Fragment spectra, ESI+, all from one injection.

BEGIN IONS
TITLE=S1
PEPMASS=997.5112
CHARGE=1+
110.0713 51 C5H8N3+
191.0817 31
217.1186 42
266.1250 148 C11H16N5O3+
314.1714 359
346.1514 176
363.1779 233
446.2150 139
474.2102 999
475.2127 79
476.2625 75
524.3093 52
543.2682 48
571.2629 229
639.3272 43
656.3523 350
657.3556 46
667.3201 39
684.3474 900
685.3505 127
997.5110 168 C46H69N12O13+ (precursor)
END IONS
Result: C46H69N12O13+; most likely C46H68N12O13 as [M+H]+. No structure assigned. (p = 0.73). tR 140 s.
Candidates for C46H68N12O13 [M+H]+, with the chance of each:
CC(C)CC(NC(=O)C1CCCN1C(=O)C(CCC(N)=O)NC(=O)C(Cc1cnc[nH]1)NC(=O)C1CCCN1C(=O)C1CCC(=O)N1)C(=O)N1CCCC1C(=O)N1CCCC1C(=O)NC(C(=O)O)C(C)O (in silico): 0.08
CCC(C)C(NC(=O)C1CCCN1C(=O)C(CCC(N)=O)NC(=O)C(Cc1cnc[nH]1)NC(=O)C1CCCN1C(=O)C1CCC(=O)N1)C(=O)N1CCCC1C(=O)N1CCCC1C(=O)NC(C(=O)O)C(C)O (in silico): 0.03
none of these: 0.89

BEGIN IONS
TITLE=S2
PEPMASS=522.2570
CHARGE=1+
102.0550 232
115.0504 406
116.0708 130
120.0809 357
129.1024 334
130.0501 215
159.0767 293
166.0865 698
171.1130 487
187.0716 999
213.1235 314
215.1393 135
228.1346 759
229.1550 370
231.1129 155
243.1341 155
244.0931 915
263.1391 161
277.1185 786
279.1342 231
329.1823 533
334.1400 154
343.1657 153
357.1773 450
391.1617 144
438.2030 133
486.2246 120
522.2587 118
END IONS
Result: Small ions: 159.0767 C6H11N2O3+, 130.0501 C5H8NO3+, 120.0809 C8H10N+, 116.0708 C5H10NO2+, 115.0504 C4H7N2O2+, 102.0550 C4H8NO2+. Often a marker: 120.0809 (phenylalanine immonium); isomers are possible. Formula: undetermined. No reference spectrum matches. tR 146 s.

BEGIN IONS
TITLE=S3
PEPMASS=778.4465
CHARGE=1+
101.0711 81 C4H9N2O+
116.0710 56 C5H10NO2+
120.0809 42 C8H10N+
129.1022 148
183.1493 56 C10H19N2O+
211.1441 63 C11H19N2O2+
213.1236 383 C10H17N2O3+
226.1189 235 C10H16N3O3+
229.1550 76 C11H21N2O3+
243.1093 82
340.1621 287
341.2183 70
356.1940 58
384.1881 50
408.2245 49
425.2509 197
436.2192 118
453.2137 40
453.2460 999
454.2498 100
521.3074 126
532.2767 57 C26H38N5O7+
538.3350 831
539.3386 120
549.3038 314
550.3018 49 C29H44NO9+
566.3305 830
567.3342 147
END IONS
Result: Tentatively CCC(C)C(NC(=O)C(CC(N)=O)NC(=O)C(CCC(N)=O)NC(=O)C1CCCN1C(=O)C(N)CC(C)C)C(=O)N1CCCC1C(=O)N1CCCC1C(=O)O or a related isomer (C36H59N9O10, [M+H]+). Likely class: Polypeptides. (p = 0.51). tR 142 s.
Candidates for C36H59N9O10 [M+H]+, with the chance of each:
CCC(C)C(NC(=O)C(CC(N)=O)NC(=O)C(CCC(N)=O)NC(=O)C1CCCN1C(=O)C(N)CC(C)C)C(=O)N1CCCC1C(=O)N1CCCC1C(=O)O: 0.24
none of these: 0.76

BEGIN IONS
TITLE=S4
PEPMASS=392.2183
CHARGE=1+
116.0707 41 C5H10NO2+
120.0809 214 C8H10N+
129.1023 55
136.0758 176 C8H10NO+
166.0864 135 C9H12NO2+
229.1549 999 C11H21N2O3+
230.1584 64
233.1286 226 C13H17N2O2+
261.1235 143 C14H17N2O3+
311.0688 37
329.0796 54
352.0956 32
392.2176 89 C20H30N3O5+ (precursor)
END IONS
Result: Tentatively Tyr-Pro-Ile, CCC(C)C(NC(=O)C1CCCN1C(=O)C(N)Cc1ccc(O)cc1)C(=O)O or a related isomer (C20H29N3O5, [M+H]+). (p = 0.51). tR 142 s.

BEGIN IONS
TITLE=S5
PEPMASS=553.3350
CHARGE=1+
147.0766 104 C5H11N2O3+
183.1494 49 C10H19N2O+
211.1444 128 C11H19N2O2+
227.1029 38
244.1295 999 C10H18N3O4+
245.1332 61
310.2130 37
343.1981 46 C15H27N4O5+
553.3353 73 C26H45N6O7+ (precursor)
END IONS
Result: Tentatively CC(C)CC(N)C(=O)N1CCCC1C(=O)NC(C(=O)N1CCCC1C(=O)NC(CCC(N)=O)C(=O)O)C(C)C or a related isomer (C26H44N6O7, [M+H]+). (p = 0.54). tR 134 s.
Candidates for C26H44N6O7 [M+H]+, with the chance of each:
CC(C)CC(N)C(=O)N1CCCC1C(=O)NC(C(=O)N1CCCC1C(=O)NC(CCC(N)=O)C(=O)O)C(C)C: 0.54
CCC(C)C(N)C(=O)N1CCCC1C(=O)NC(C(=O)N1CCCC1C(=O)NC(CCC(N)=O)C(=O)O)C(C)C (in silico): 0.07
none of these: 0.39

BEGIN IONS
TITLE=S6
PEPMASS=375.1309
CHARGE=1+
114.0915 108 C6H12NO+
115.0391 86 C5H7O3+
120.0809 43 C8H10N+
129.1023 73
130.0500 37 C5H8NO3+
147.0765 41 C5H11N2O3+
211.0844 34
229.1184 30
243.0880 889 C12H11N4O2+
244.0916 55
285.0985 226 C14H13N4O3+ (loss of C3H6O3)
339.1092 151 C17H15N4O4+ (loss of 2 H2O)
345.1195 31
357.1199 545 C17H17N4O5+ (loss of H2O)
358.1231 60
375.1304 999 C17H19N4O6+ (precursor)
END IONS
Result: Ion formula probably C17H19N4O6+. Likely class: Pteridines and derivatives. (p = 0.70). tR 147 s.
Candidates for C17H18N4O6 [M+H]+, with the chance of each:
Vitamin B2 aldehyde, Cc1cc2nc3c(=O)[nH]c(=O)nc-3n(CC(O)C(O)C(O)C=O)c2cc1C: 0.33
Cc1cc2nc3c(=O)[nH]c(=O)nc-3n(CC3OC(O)C(O)C3O)c2cc1C: 0.13
none of these: 0.54

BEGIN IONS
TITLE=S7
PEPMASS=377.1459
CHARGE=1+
243.0879 590 C12H11N4O2+ (piece *n1c2nc(=O)[nH]c(=O)c-2nc2cc(C)c(C)cc21)
244.0916 33
359.1353 60 C17H19N4O5+ (loss of H2O)
377.1459 999 C17H21N4O6+ (precursor)
END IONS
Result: [M+H]+ of C17H20N4O6, probably Riboflavin, Cc1cc2nc3c(=O)[nH]c(=O)nc-3n(CC(O)C(O)C(O)CO)c2cc1C. Likely class: Pteridines and derivatives. (p = 0.90). tR 137 s.
Candidates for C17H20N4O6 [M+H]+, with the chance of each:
Riboflavin, Cc1cc2nc3c(=O)[nH]c(=O)nc-3n(CC(O)C(O)C(O)CO)c2cc1C: 0.90
none of these: 0.10

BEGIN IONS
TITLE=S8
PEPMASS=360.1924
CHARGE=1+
104.0529 141
116.0707 170 C5H10NO2+
120.0809 84 C8H10N+
126.0551 63 C6H8NO2+
127.0867 164 C6H11N2O+
132.1021 42 C6H14NO2+
155.0817 102 C7H11N2O2+
181.0973 50 C9H13N2O2+
195.1130 52 C10H15N2O2+
201.1058 114
217.1338 999 C13H17N2O+
218.1374 58
229.1009 69 C18H13+
229.1550 865 C11H21N2O3+
230.1587 45
245.1287 343 C14H17N2O2+
263.1393 884 C14H19N2O3+ (loss of C5H7NO)
264.1429 56
302.1502 33
360.1927 430 C19H26N3O4+ (precursor)
END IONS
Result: [M+H]+ of C19H25N3O4; probably Pro-Phe-Pro, O=C(NC(Cc1ccccc1)C(=O)N1CCCC1C(=O)O)C1CCCN1 or a near isomer. Likely class: Polypeptides. (p = 0.72). tR 136 s.
Candidates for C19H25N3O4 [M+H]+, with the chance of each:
Pro-Phe-Pro, O=C(NC(Cc1ccccc1)C(=O)N1CCCC1C(=O)O)C1CCCN1: 0.72
Phe-Pro-Pro, NC(Cc1ccccc1)C(=O)N1CCCC1C(=O)N1CCCC1C(=O)O: 0.08
none of these: 0.20

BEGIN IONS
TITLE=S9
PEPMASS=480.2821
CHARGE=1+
116.0707 41 C5H10NO2+
129.1024 38
155.0817 230 C7H11N2O2+
183.1494 437 C10H19N2O+
196.1335 37
205.0973 49 C11H13N2O2+
211.1443 152 C11H19N2O2+
230.1389 51
240.1708 76 C12H22N3O2+
252.1346 271 C12H18N3O3+
268.1657 73 C13H22N3O3+
283.1082 50
318.1814 39
337.2238 999 C17H29N4O3+
338.2272 113
365.2188 420 C18H29N4O4+
366.2224 55
396.1922 337
397.1954 56
408.1922 53
426.2026 76
444.2135 134
480.2827 78 C23H38N5O6+ (precursor)
END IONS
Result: Tentatively CCC(C)C(NC(=O)C1CCCN1C(=O)CNC(=O)C1CCCN1)C(=O)N1CCCC1C(=O)O or a related isomer (C23H37N5O6, [M+H]+). Likely class: Polypeptides. (p = 0.52). tR 146 s.
Candidates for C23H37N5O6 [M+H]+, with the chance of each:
CCC(C)C(NC(=O)C1CCCN1C(=O)CNC(=O)C1CCCN1)C(=O)N1CCCC1C(=O)O: 0.41
CC(C)CC(NC(=O)C1CCCN1C(=O)CNC(=O)C1CCCN1)C(=O)N1CCCC1C(=O)O (in silico): 0.04
none of these: 0.55

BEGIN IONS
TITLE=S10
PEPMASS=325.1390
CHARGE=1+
116.0707 85 C5H10NO2+
120.0810 45 C8H10N+
129.1024 148
169.1337 119 C9H17N2O+
175.0869 35
183.0589 122
189.9952 40
191.0817 999 C10H11N2O2+
192.0851 56
197.1287 54 C10H17N2O2+
211.1444 40
226.1553 274
244.1662 31
269.1738 61
289.1182 50 C15H17N2O4+ (loss of 2 H2O)
307.1291 609 C15H19N2O5+ (loss of H2O)
308.1329 57
309.0906 121
325.1396 225 C15H21N2O6+ (precursor)
END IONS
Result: Tentatively Quinoxalinedione + 2Methyl +, Cc1cc2[nH]c(=O)c(=O)n(CC(O)C(O)C(O)CO)c2cc1C (C15H20N2O6, [M+H]+). Likely class: Diazanaphthalenes. (p = 0.55). tR 136 s.
Candidates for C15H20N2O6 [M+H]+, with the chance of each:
Quinoxalinedione + 2Methyl +, Cc1cc2[nH]c(=O)c(=O)n(CC(O)C(O)C(O)CO)c2cc1C: 0.55
CC1NC(=O)c2ccccc2N(CC(O)C(O)C(O)CO)C1=O: 0.04
Cc1cc2[nH]c(=O)c(=O)[nH]c2c(CC(O)C(O)C(O)CO)c1C: 0.04
none of these: 0.37

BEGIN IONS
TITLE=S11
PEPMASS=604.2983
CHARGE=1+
116.0707 255 C5H10NO2+
129.1023 42
136.0758 241 C8H10NO+
169.1337 327 C9H17N2O+
197.1286 408 C10H17N2O2+
201.1235 64 C9H17N2O3+
227.1028 677 C10H15N2O4+
228.1063 43
229.1185 159 C10H17N2O4+
233.1286 575 C13H17N2O2+
234.1322 38
245.1134 107 C10H17N2O5+
261.1236 795 C14H17N2O3+
262.1273 60
293.1133 90 C14H17N2O5+
326.1713 933 C15H24N3O5+
327.1748 74
342.1815 248 C19H24N3O3+
360.1921 409 C19H26N3O4+
361.1953 54
390.1662 51 C19H24N3O6+
441.2347 230 C20H33N4O7+
461.2397 288 C23H33N4O6+
462.2429 51
489.2349 999 C24H33N4O7+
490.2380 180
507.2455 55 C24H35N4O8+ (loss of C5H7NO)
604.2986 268 C29H42N5O9+ (precursor)
END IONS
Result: [M+H]+ of C29H41N5O9; probably beta-casochemotide-1, CC(C)C(NC(=O)C1CCCN1C(=O)C(N)Cc1ccc(O)cc1)C(=O)NC(CCC(=O)O)C(=O)N1CCCC1C(=O)O or a near isomer. Likely class: Polypeptides. (p = 0.74). tR 139 s.
Candidates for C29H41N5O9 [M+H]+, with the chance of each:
beta-casochemotide-1, CC(C)C(NC(=O)C1CCCN1C(=O)C(N)Cc1ccc(O)cc1)C(=O)NC(CCC(=O)O)C(=O)N1CCCC1C(=O)O: 0.74
none of these: 0.26

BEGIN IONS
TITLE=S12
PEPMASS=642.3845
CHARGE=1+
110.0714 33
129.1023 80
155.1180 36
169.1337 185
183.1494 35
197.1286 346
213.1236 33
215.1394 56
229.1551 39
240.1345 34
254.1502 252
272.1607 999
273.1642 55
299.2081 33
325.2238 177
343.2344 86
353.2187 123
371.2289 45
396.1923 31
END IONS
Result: Small ions: 169.1337 C9H17N2O+. Formula: undetermined. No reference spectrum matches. tR 145 s.

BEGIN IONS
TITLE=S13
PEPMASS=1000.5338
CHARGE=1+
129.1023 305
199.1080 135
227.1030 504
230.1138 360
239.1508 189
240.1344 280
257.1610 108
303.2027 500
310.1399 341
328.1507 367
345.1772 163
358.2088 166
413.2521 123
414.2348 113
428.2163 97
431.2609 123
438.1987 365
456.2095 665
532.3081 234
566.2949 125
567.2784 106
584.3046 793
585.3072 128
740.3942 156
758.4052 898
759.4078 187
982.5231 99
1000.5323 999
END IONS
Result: Neutral losses: H2O to 982.5231. Formula: undetermined. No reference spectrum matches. tR 145 s.

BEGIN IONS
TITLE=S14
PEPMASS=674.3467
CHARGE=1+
120.0810 203 C8H10N+
129.1024 165
143.1182 75 C7H15N2O+
171.1493 64 C9H19N2O+
173.0559 134 C6H9N2O4+
183.1491 59 C10H19N2O+
199.0713 81 C8H11N2O4+
200.1030 56 C8H14N3O3+
211.1441 69 C11H19N2O2+
215.1032 116
217.1338 420 C13H17N2O+
226.1189 243 C10H16N3O3+
229.1551 57 C11H21N2O3+
233.1135 77
244.0931 999
244.1289 90 C10H18N3O4+
245.1287 237 C14H17N2O2+
298.1402 73
313.1509 58
314.1718 74
315.1665 196
339.2029 66
343.1617 514 C14H23N4O6+
430.2299 216 C18H32N5O7+
470.2403 78
527.2836 490
528.2861 66
674.3524 156 C32H48N7O9+ (precursor)
END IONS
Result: Ion formula probably C32H48N7O9+. A better scan would help confirm this. (p = 0.73). tR 149 s.
Candidates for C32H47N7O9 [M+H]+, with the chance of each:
CC(C)C(NC(=O)C(CO)NC(=O)C(CCC(N)=O)NC(=O)C1CCCN1C(=O)C1CCCN1C(=O)C(N)Cc1ccccc1)C(=O)O: 0.46
none of these: 0.54

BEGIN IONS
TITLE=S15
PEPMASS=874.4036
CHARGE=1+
129.1023 70
141.1024 49 C7H13N2O+
169.0971 93 C8H13N2O2+
212.1033 164 C9H14N3O3+
226.1187 185 C10H16N3O3+
251.1142 55 C11H15N4O3+
252.0979 43
263.1393 49 C14H19N2O3+
269.1247 176
283.1405 141
323.1361 150
340.1620 156
349.1508 73
352.1622 72
356.1096 55
367.1611 45
370.1723 150
377.1451 120
394.2087 47
420.1888 45
508.2511 44
517.2412 114
535.2515 999
536.2553 120
548.2460 47
606.2890 126
760.3633 213 C34H50N9O11+
874.3989 115 C38H56N11O13+ (precursor)
END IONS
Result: Ion formula probably C38H56N11O13+. (p = 0.61). tR 138 s.

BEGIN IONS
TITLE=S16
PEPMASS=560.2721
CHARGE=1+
120.0809 181 C8H10N+
141.1023 109 C7H13N2O+
169.0973 231 C8H13N2O2+
217.1339 57 C13H17N2O+
245.1135 999 C10H17N2O5+
246.1170 52
316.1659 91 C17H22N3O3+
392.1819 132 C19H26N3O6+
560.2727 56 C27H38N5O8+ (precursor)
END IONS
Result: [M+H]+ of C27H37N5O8; probably CC(N)C(=O)N1CCCC1C(=O)NC(Cc1ccccc1)C(=O)N1CCCC1C(=O)NC(CCC(=O)O)C(=O)O or a near isomer. Likely class: Polypeptides. (p = 0.78). tR 142 s.
Candidates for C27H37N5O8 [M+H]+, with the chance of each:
CC(N)C(=O)N1CCCC1C(=O)NC(Cc1ccccc1)C(=O)N1CCCC1C(=O)NC(CCC(=O)O)C(=O)O: 0.78
none of these: 0.22

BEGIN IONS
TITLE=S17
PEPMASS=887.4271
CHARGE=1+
167.0816 57 C8H11N2O2+
169.0971 46 C8H13N2O2+
169.1336 251 C9H17N2O+
197.1285 188 C10H17N2O2+
217.1184 72
226.1189 702 C10H16N3O3+
229.1547 56 C11H21N2O3+
244.0926 46 C9H14N3O5+
261.1198 84
266.1501 53 C13H20N3O3+
284.1235 43 C12H18N3O5+
334.1399 71
341.1461 179
344.1969 62 C19H26N3O3+
355.1978 53
358.1725 999
359.1748 56
383.1930 98
413.2195 93
429.2103 152
431.1926 47
441.2122 45
459.2243 225
502.2668 171
530.2618 212
531.2628 52
823.3845 83
887.4341 108 C40H59N10O13+ (precursor)
END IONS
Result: Ion formula probably C40H59N10O13+. (p = 0.75). tR 143 s.

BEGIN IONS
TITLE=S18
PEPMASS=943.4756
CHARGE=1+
129.1024 55
155.0818 171 C7H11N2O2+
186.1237 70 C8H16N3O2+
214.1186 71 C9H16N3O3+
229.1182 72 C10H17N2O4+
284.1245 992
285.1276 60
300.1554 69
301.1513 60
342.2023 71
369.2137 371
395.1566 79
397.2086 999
397.2346 56
398.2108 58
468.2822 219
478.2665 127
496.2772 508
497.2356 76
508.2401 68
582.3253 55
610.3200 201
625.3201 410
626.3225 61
709.3875 108
712.3508 79
730.3628 951
731.3667 181
END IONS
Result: Ion formula probably C40H67N10O16+. (p = 0.55). tR 148 s.

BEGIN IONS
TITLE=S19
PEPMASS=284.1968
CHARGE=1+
126.0914 95 C7H12NO+
132.1020 46 C6H14NO2+
141.1023 33
197.1286 72 C10H17N2O2+ (loss of C4H9NO)
197.1650 50 C11H21N2O+ (loss of C3H5NO2)
224.1760 74 C12H22N3O+ (loss of C2H4O2)
225.1600 986 C12H21N2O2+ (loss of C2H5NO)
226.1635 52
237.1024 36
242.1865 786 C12H24N3O2+ (loss of C2H2O)
243.1341 41
243.1904 39
249.1024 135
256.2022 68 C13H26N3O2+ (loss of CO)
266.1866 52 C14H24N3O2+ (loss of H2O)
267.1131 418
268.1165 41
284.1971 999 C14H26N3O3+ (precursor)
END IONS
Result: Ion formula probably C14H26N3O3+. (p = 0.53). tR 135 s.

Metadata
Organism: Streptomyces sp.
Acquired on: Q Exactive
Extract: methanol
Material: culture extract
Time: 14 days
Method: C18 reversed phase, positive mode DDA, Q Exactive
Medium: ISP-2 agar
Title: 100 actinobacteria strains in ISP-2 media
